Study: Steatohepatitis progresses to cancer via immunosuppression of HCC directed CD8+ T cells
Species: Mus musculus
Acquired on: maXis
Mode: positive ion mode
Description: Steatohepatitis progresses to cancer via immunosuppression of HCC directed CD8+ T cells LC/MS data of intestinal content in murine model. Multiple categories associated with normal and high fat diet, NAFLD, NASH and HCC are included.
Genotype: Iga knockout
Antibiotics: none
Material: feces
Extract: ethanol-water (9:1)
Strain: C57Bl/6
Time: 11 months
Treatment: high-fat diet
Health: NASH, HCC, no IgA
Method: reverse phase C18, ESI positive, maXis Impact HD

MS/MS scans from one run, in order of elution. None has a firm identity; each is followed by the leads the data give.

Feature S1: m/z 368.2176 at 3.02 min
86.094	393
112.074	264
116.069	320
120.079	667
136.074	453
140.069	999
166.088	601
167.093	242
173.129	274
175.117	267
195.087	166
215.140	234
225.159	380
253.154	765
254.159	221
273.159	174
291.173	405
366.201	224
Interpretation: Ion formula probably C18H30N3O5+.
Fragment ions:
  m/z 273.159 C16H21N2O2+ (C2H9NO3 lost)
  m/z 253.154 C13H21N2O3+
  m/z 225.159 C12H21N2O2+
  m/z 215.140 C13H17N3+•
  m/z 140.069 C7H10NO2+
  m/z 136.074 C8H10NO+
  m/z 120.079 C8H10N+
  m/z 116.069 C5H10NO2+

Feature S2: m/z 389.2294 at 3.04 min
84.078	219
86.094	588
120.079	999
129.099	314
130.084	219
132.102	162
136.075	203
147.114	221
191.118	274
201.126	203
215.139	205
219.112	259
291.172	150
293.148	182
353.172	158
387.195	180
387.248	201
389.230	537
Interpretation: Low-mass fragments fit 132.102 C6H14NO2+.

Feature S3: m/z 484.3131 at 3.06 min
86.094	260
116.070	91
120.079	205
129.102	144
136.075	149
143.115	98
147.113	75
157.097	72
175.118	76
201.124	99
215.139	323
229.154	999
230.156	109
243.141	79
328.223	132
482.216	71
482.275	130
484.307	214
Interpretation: Ion C23H42N5O6+, likely [M+H]+ of C23H41N5O6; structure open. Likely class: Polypeptides. A better scan would help confirm this.
Ranked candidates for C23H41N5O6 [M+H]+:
  0.19 CC(C)CC(NC(=O)C(N)C(C)C)C(=O)NCC(=O)N1CCCC1C(=O)NC(C(=O)O)C(C)C
  0.05 CCC(C)C(NC(=O)C(N)C(C)C)C(=O)NCC(=O)N1CCCC1C(=O)NC(C(=O)O)C(C)C (in silico)
  0.03 CCC(C)C(N)C(=O)NC(C(=O)NCC(=O)N1CCCC1C(=O)NC(C(=O)O)C(C)C)C(C)C (in silico)
  0.73 something else
Fragment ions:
  m/z 484.307 precursor
  m/z 229.154 C11H21N2O3+
  m/z 215.139 C10H19N2O3+
  m/z 175.118 C6H15N4O2+
  m/z 157.097 C7H13N2O2+
  m/z 147.113 C6H15N2O2+
  m/z 136.075 C8H10NO+
  m/z 129.102 C6H13N2O+
  m/z 116.070 C5H10NO2+

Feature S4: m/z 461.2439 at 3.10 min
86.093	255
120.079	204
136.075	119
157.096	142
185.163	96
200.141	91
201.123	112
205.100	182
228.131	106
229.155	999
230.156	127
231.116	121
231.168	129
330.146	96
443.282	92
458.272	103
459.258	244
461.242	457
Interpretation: Ion C20H37N4O6S+, likely [M+H]+ of C20H36N4O6S; structure open. Likely class: Carboxylic acids and derivatives. A better scan would help confirm this.
Fragment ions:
  m/z 461.242 precursor
  m/z 330.146 C14H24N3O4S+
  m/z 231.168 C11H23N2O3+
  m/z 229.155 C14H19N3+•
  m/z 185.163 C10H21N2O+
  m/z 157.096 C7H13N2O2+
  m/z 136.075 C8H10NO+
  m/z 120.079 C8H10N+

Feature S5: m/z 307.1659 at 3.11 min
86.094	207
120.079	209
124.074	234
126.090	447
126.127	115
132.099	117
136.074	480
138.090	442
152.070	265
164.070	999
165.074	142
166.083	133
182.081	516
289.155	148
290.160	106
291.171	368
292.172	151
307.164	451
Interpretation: Ion formula probably C16H23N2O4+. A better scan would help confirm this.
Fragment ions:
  m/z 307.164 precursor
  m/z 290.160 C16H22N2O3+•
  m/z 164.070 C9H10NO2+
  m/z 152.070 C8H10NO2+
  m/z 138.090 C8H12NO+
  m/z 136.074 C8H10NO+
  m/z 126.127 C8H16N+
  m/z 126.090 C7H12NO+
  m/z 120.079 C8H10N+

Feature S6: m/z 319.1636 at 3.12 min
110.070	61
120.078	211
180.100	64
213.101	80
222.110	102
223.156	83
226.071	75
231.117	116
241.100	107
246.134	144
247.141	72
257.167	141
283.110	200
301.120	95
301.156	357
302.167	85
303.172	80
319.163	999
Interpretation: Ion formula probably C17H23N2O4+. A better scan would help confirm this.

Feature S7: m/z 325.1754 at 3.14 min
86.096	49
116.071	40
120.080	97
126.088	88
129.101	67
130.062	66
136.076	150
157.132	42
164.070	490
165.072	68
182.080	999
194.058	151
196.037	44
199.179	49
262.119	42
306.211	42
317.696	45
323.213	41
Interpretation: Ion formula probably C16H25N2O5+. This ion alone may not settle the call.
Fragment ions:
  m/z 194.058 C13H8NO+
  m/z 182.080 C9H12NO3+
  m/z 164.070 C9H10NO2+
  m/z 136.076 C8H10NO+
  m/z 129.101 C6H13N2O+
  m/z 120.080 C8H10N+
  m/z 116.071 C5H10NO2+
  m/z 86.096 C5H12N+

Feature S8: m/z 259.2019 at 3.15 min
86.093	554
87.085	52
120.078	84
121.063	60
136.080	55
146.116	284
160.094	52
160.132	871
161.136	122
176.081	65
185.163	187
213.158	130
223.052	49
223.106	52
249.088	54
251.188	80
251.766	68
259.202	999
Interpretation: Ion C13H27N2O3+, likely [M+H]+ of C13H26N2O3; structure open. A better scan would help confirm this.
Fragment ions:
  m/z 259.202 precursor
  m/z 213.158 C11H21N2O2+ (C2H6O lost)
  m/z 185.163 C10H21N2O+ (C3H6O2 lost)
  m/z 160.132 C8H18NO2+ (C5H9NO lost)
